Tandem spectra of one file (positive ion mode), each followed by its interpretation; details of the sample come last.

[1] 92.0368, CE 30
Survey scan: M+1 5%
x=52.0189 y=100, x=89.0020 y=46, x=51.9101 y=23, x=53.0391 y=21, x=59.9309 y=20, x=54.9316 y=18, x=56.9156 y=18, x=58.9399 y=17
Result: By mass alone: 52.0189 C3H2N+. RT 11.3 min.

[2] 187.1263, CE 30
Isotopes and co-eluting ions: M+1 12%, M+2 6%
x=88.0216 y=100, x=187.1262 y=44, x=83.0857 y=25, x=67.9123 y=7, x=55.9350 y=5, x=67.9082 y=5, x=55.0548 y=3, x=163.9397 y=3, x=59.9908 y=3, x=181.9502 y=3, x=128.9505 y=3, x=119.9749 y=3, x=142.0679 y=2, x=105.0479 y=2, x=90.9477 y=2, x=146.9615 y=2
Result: [M+H]+ of C9H18N2S; a weak lead is 3-cyclohexyl-1,1-dimethylthiourea, CN(C)C(=S)NC1CCCCC1 or something close to it. Estimated probability 0.52. RT 11.3 min.
Assigned peaks: m/z 83.0857 C6H11+; m/z 88.0216 C3H6NS+; m/z 187.1262 C9H19N2S+ precursor
Candidates for C9H18N2S [M+H]+, with the chance of each: 0.47 3-cyclohexyl-1,1-dimethylthiourea, CN(C)C(=S)NC1CCCCC1; 0.53 none of these

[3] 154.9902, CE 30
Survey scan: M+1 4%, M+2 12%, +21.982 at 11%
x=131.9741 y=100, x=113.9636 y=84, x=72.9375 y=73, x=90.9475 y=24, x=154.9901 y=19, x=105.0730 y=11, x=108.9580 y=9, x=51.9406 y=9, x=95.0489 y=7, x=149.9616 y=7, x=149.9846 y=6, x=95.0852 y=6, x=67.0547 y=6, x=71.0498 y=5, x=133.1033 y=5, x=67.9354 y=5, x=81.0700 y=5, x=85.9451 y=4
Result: Likely inorganic or metal-containing ion. Estimated probability 0.80. RT 11.5 min.

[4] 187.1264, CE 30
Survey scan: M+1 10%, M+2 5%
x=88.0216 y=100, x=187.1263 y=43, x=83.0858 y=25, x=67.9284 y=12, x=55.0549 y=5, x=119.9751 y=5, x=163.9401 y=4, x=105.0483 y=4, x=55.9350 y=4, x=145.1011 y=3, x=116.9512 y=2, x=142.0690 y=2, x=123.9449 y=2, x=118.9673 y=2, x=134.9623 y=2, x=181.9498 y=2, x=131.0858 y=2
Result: [M+H]+ of C9H18N2S, probably 3-cyclohexyl-1,1-dimethylthiourea, CN(C)C(=S)NC1CCCCC1. Estimated probability 0.71. RT 11.6 min.
Assigned peaks: m/z 55.0549 C4H7+; m/z 83.0858 C6H11+ from *C1CCCCC1; m/z 88.0216 C3H6NS+; m/z 187.1263 C9H19N2S+ precursor
Candidates for C9H18N2S [M+H]+, with the chance of each: 0.71 3-cyclohexyl-1,1-dimethylthiourea, CN(C)C(=S)NC1CCCCC1; 0.29 none of these

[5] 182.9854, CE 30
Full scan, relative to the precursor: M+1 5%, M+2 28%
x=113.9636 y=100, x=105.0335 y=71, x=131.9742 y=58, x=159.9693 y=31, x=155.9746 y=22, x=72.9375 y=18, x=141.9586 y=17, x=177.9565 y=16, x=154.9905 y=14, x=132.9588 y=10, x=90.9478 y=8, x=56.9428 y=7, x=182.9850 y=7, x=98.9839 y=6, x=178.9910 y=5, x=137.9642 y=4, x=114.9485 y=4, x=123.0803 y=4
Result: Likely inorganic or metal-containing ion. Estimated probability 0.80. RT 11.6 min.

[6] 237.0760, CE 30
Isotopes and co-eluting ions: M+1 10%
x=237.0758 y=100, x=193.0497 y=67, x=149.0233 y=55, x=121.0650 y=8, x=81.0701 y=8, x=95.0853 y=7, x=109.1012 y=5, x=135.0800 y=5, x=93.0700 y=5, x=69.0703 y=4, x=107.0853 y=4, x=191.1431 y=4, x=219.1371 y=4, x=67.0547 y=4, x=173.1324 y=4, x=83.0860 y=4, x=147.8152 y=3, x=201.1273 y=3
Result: Likely formula C12H12O5 ([M+H]+, ion C12H13O5+). Estimated probability 0.81. RT 11.7 min.
Assigned peaks: m/z 67.0547 C5H7+; m/z 69.0703 C5H9+; m/z 81.0701 C6H9+; m/z 93.0700 C7H9+; m/z 107.0853 C8H11+; m/z 121.0650 C8H9O+; m/z 135.0800 C9H11O+; m/z 149.0233 C8H5O3+; m/z 193.0497 C10H9O4+; m/z 237.0758 C12H13O5+ precursor
Candidates, with the chance of each: 0.13 O=C1OCCOCCOC(=O)c2cccc1c2 as [M+H]+; 0.12 O=C1OCCOCCOC(=O)c2ccc1cc2 as [M+H]+; 0.08 O=C1OCCOCCOC(=O)c2ccccc21 as [M+H]+; 0.06 Bis(2-Hydroxyethyl) terephthalate, O=C(OCCO)c1ccc(C(=O)OCCO)cc1 as [M+H-H2O]+; 0.61 none of these

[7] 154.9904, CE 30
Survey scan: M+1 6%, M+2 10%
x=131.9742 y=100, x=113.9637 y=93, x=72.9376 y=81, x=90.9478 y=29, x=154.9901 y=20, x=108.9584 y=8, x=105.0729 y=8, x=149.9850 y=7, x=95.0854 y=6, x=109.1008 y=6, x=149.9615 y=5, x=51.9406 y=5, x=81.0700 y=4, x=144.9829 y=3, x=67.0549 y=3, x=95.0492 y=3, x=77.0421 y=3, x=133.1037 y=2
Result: Likely inorganic or metal-containing ion. Estimated probability 0.80. RT 11.8 min.

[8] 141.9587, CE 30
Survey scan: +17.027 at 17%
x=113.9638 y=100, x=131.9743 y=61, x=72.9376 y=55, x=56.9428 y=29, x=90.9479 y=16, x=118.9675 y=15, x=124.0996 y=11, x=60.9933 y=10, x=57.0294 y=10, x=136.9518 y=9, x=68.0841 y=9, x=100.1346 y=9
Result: Likely inorganic or metal-containing ion. Estimated probability 0.80. RT 11.8 min.

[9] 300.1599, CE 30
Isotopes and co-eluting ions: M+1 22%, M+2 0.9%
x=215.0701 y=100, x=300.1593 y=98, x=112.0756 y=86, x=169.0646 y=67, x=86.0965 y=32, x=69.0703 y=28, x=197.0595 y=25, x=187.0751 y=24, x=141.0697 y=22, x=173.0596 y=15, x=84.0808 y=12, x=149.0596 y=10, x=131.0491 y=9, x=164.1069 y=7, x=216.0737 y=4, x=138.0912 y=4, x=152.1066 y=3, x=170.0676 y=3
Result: [M+H]+ of C18H21NO3; best candidate, uncertain: O=C(C=CC=CC=Cc1ccc(O)c(O)c1)N1CCCCC1. Estimated probability 0.56. RT 11.8 min.
Assigned peaks: m/z 69.0703 C5H9+; m/z 84.0808 C5H10N+; m/z 86.0965 C5H12N+; m/z 112.0756 C6H10NO+; m/z 131.0491 C9H7O+; m/z 141.0697 C11H9+; m/z 149.0596 C9H9O2+; m/z 164.1069 C10H14NO+; m/z 169.0646 C12H9O+; m/z 173.0596 C11H9O2+; m/z 187.0751 C12H11O2+; m/z 197.0595 C13H9O2+; m/z 215.0701 C13H11O3+; m/z 300.1593 C18H22NO3+ precursor
Candidates for C18H21NO3 [M+H]+, with the chance of each: 0.56 O=C(C=CC=CC=Cc1ccc(O)c(O)c1)N1CCCCC1; 0.44 none of these

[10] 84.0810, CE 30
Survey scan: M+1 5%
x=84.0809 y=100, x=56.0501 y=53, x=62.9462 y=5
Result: Ion formula C5H10N+; adduct and structure open. This scan alone may not settle the call. Estimated probability 0.98. RT 11.9 min.
Assigned peaks: m/z 56.0501 C3H6N+; m/z 84.0809 C5H10N+ precursor
Candidates, with the chance of each: 0.24 Prolinol, OCC1CCCN1 as [M+H-H2O]+; 0.09 piperidin-3-ol, OC1CCCNC1 as [M+H-H2O]+; 0.04 Tetrahydropyridine, C1=CNCCC1 as [M+H]+; 0.63 none of these

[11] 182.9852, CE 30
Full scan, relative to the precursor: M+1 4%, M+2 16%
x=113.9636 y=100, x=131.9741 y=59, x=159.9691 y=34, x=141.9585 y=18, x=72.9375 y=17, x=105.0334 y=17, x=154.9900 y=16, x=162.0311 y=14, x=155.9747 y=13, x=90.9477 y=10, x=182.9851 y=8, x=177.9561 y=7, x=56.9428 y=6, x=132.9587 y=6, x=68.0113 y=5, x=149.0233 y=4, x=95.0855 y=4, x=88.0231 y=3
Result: Likely inorganic or metal-containing ion. Estimated probability 0.80. RT 11.9 min.

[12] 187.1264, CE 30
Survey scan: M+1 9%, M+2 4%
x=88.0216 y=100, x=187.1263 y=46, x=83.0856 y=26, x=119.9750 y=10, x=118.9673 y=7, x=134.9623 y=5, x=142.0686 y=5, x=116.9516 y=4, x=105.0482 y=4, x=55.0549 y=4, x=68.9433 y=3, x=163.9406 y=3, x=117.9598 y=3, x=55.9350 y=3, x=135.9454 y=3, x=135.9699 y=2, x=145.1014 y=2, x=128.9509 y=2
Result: [M+H]+ of C9H18N2S, probably 3-cyclohexyl-1,1-dimethylthiourea, CN(C)C(=S)NC1CCCCC1. Estimated probability 0.72. RT 11.9 min.
Assigned peaks: m/z 83.0856 C6H11+ from *C1CCCCC1; m/z 88.0216 C3H6NS+; m/z 142.0686 C7H12NS+; m/z 187.1263 C9H19N2S+ precursor
Candidates for C9H18N2S [M+H]+, with the chance of each: 0.72 3-cyclohexyl-1,1-dimethylthiourea, CN(C)C(=S)NC1CCCCC1; 0.28 none of these

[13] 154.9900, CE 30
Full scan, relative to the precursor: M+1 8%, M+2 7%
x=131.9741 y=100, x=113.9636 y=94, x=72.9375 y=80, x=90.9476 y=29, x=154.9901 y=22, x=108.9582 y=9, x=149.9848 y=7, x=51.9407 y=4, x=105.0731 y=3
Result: Likely inorganic or metal-containing ion. Estimated probability 0.80. RT 12.0 min.

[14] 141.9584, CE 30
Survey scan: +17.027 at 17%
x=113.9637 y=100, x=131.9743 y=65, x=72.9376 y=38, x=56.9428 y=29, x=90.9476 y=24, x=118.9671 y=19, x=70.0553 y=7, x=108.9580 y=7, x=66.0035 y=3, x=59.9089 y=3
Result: Likely inorganic or metal-containing ion. Estimated probability 0.80. RT 12.0 min.

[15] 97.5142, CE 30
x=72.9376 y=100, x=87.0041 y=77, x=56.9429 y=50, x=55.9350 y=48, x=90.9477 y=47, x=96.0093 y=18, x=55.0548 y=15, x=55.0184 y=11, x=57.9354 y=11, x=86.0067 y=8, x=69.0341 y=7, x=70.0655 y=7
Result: No confident match or formula. The spectrum may be mixed. RT 12.0 min.

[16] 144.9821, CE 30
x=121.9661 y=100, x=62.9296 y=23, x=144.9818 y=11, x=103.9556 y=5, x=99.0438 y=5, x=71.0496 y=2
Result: Likely inorganic or metal-containing ion. Estimated probability 0.80. RT 12.1 min.

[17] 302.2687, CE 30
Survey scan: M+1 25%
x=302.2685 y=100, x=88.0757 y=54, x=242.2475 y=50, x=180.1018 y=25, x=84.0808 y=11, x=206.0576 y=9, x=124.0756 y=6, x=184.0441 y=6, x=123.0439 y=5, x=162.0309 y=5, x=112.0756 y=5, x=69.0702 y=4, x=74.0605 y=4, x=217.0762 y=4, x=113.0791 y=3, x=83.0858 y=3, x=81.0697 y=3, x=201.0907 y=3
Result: Likely formula C17H35NO3 ([M+H]+, ion C17H36NO3+). Estimated probability 0.83. RT 12.1 min.
Assigned peaks: m/z 69.0702 C5H9+; m/z 74.0605 C3H8NO+; m/z 81.0697 C6H9+; m/z 83.0858 C6H11+; m/z 84.0808 C5H10N+; m/z 88.0757 C4H10NO+; m/z 112.0756 C6H10NO+; m/z 124.0756 C7H10NO+; m/z 242.2475 C15H32NO+; m/z 302.2685 C17H36NO3+ precursor
Candidates for C17H35NO3 [M+H]+, with the chance of each: 0.42 3-[dodecyl(2-hydroxyethyl)amino]propanoic acid, CCCCCCCCCCCCN(CCO)CCC(=O)O; 0.58 none of these

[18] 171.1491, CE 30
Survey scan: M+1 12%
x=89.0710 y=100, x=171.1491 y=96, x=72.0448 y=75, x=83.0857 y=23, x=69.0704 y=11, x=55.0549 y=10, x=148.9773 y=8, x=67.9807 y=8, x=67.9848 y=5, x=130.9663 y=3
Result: Likely formula C9H18N2O ([M+H]+, ion C9H19N2O+). Estimated probability 0.89. RT 12.1 min.
Assigned peaks: m/z 55.0549 C4H7+; m/z 69.0704 C5H9+; m/z 72.0448 C3H6NO+; m/z 83.0857 C6H11+; m/z 89.0710 C3H9N2O+; m/z 171.1491 C9H19N2O+ precursor
Candidates for C9H18N2O [M+H]+, with the chance of each: 0.28 3-Cyclohexyl-1,1-dimethylurea, CN(C)C(=O)NC1CCCCC1; 0.72 none of these

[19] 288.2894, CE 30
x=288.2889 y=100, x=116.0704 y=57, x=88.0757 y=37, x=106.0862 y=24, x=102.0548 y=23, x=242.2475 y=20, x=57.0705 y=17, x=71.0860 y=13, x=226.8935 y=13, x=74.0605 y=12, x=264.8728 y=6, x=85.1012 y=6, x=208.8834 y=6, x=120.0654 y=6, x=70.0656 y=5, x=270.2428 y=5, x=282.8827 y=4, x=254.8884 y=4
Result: Ion formula C17H38NO2+; adduct and structure open. Estimated probability 1.00. The spectrum may be mixed. RT 12.1 min.
Assigned peaks: m/z 57.0705 C4H9+; m/z 71.0860 C5H11+; m/z 85.1012 C6H13+; m/z 242.2475 C15H32NO+; m/z 288.2889 C17H38NO2+ precursor

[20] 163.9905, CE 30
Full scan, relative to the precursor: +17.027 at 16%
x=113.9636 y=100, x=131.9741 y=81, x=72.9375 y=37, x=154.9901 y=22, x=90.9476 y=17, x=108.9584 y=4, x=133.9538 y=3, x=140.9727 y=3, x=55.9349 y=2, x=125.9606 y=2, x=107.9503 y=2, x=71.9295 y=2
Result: Likely inorganic or metal-containing ion. Estimated probability 0.80. RT 12.1 min.

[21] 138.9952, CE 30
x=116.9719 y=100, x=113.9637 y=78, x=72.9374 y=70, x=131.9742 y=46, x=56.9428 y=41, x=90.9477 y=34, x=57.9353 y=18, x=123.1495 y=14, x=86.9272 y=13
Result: Likely inorganic or metal-containing ion. Estimated probability 0.80. RT 12.2 min.

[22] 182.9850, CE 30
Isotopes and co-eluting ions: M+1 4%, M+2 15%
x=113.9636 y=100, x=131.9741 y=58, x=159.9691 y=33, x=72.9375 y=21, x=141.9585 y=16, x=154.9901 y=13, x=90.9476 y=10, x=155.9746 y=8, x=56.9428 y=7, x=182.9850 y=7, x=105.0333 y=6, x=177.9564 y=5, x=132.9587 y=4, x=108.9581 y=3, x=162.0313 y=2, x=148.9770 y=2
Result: Likely inorganic or metal-containing ion. Estimated probability 0.80. RT 12.2 min.

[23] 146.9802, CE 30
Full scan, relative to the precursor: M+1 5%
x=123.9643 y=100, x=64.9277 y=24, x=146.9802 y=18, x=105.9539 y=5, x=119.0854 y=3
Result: Probably not a sample metabolite as such: magnesium adduct ion, MgC2H4N2O2Cl+. Estimated probability 0.69. RT 12.2 min.

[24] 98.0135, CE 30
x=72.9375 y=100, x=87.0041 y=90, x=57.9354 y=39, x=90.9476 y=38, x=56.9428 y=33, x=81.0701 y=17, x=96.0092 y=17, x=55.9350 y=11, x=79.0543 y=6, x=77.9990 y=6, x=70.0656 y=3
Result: Unassigned. The spectrum may be mixed. RT 12.2 min.

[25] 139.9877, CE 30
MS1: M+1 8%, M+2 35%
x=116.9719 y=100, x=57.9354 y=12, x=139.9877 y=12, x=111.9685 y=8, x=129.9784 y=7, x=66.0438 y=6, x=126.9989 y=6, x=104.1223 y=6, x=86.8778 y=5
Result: Likely inorganic or metal-containing ion. Estimated probability 0.80. RT 12.2 min.

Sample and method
Instrument: Thermo Scientific Q Exactive Plus
MassIVE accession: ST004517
